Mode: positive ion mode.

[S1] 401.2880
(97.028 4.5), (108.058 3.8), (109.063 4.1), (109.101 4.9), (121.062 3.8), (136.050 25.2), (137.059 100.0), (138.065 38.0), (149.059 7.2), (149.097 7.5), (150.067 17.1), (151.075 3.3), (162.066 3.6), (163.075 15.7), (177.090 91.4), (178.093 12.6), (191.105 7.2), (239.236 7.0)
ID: No annotation. Elutes at 639 s.

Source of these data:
Source given for the study: food metagenome
Acquired on: maXis
Material: food
Method: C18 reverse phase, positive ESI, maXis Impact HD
Extract: ethanol-water
Title: GFOP - Food - Plate1-26;28
Tags: Food, Global FoodOmics, GFOP, Beverage
Accession: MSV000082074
